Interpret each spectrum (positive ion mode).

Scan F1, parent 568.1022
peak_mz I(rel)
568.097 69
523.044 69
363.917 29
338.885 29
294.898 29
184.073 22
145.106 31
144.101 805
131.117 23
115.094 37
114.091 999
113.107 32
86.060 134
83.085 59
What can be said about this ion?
Low-mass fragments fit 144.101 C7H14NO2+, 114.091 C6H12NO+, 86.060 C4H8NO+, 83.085 C6H11+. Retention 5.5 min.

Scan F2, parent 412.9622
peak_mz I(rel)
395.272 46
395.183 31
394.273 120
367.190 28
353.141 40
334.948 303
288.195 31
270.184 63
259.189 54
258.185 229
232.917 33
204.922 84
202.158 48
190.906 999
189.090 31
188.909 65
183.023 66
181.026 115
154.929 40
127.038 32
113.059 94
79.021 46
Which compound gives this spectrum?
Reads as inorganic or metal-containing ion. This scan alone may not settle the call. Retention 5.7 min.

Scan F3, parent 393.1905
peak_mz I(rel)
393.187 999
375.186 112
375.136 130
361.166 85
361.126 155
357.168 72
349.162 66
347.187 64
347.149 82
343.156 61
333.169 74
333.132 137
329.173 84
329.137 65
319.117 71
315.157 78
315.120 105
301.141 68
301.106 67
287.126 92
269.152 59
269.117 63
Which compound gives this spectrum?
Tentative composition C21H29O7+. Retention 5.8 min.

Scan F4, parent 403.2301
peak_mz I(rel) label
403.229 999 C18H36NaO8+ precursor
385.200 5
385.160 12
371.155 11
359.146 6
357.171 8
343.154 12
343.119 6
339.157 7
332.212 13
331.208 269 C15H32NaO6+ (C3H4O2 lost)
325.143 10
311.127 6
297.146 8
297.111 6
283.132 7
Identity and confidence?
Composition C18H36NaO8+; not identified further. This scan alone may not settle the call. Retention 5.8 min.

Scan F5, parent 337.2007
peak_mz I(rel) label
337.200 999 C19H29O5+ precursor
323.160 21
319.191 53
319.155 22
305.175 111
305.148 170
287.164 35
277.154 100
259.132 32 C16H19O3+ (C3H10O2 lost)
249.110 37
245.116 21
235.132 759 C14H19O3+
231.137 24
231.100 30
217.122 27
209.153 23
207.137 71 C13H19O2+
191.142 43 C13H19O+
189.127 54 C13H17O+
151.075 179 C9H11O2+
129.054 70 C6H9O3+
97.028 119 C5H5O2+
Identity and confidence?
Likely formula C19H28O5 ([M+H]+, ion C19H29O5+). Retention 6.3 min.

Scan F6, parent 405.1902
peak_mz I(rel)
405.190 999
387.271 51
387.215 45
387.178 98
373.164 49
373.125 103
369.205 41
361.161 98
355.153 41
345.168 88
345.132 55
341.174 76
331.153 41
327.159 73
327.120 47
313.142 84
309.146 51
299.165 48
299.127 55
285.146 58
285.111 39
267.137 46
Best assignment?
Likely formula C22H28O7 ([M+H]+, ion C22H29O7+). Retention 6.6 min.

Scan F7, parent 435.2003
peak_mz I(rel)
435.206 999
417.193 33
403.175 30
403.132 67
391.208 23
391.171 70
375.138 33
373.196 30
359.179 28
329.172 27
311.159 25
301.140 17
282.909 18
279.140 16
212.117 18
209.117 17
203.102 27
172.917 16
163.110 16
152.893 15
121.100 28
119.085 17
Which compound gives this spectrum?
Neutral losses: CO2 to 391.208. Low-mass fragments fit 121.100 C9H13+, 119.085 C9H11+. Retention 6.7 min.

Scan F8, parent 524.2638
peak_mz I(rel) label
524.262 999 C30H38NO7+ precursor
465.244 21
464.241 62 C28H34NO5+ (C2H4O2 lost)
438.251 6
437.250 59
436.246 211 C27H34NO4+ (C3H4O3 lost)
422.257 5
421.255 48
420.252 162 C27H34NO3+
395.239 15
394.236 60 C25H32NO3+
198.127 5
Best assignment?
Tentative composition C30H38NO7+. Retention 6.8 min.

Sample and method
Source given for the study: environmental samples
Acquired on: LTQ Orbitrap Elite
Material: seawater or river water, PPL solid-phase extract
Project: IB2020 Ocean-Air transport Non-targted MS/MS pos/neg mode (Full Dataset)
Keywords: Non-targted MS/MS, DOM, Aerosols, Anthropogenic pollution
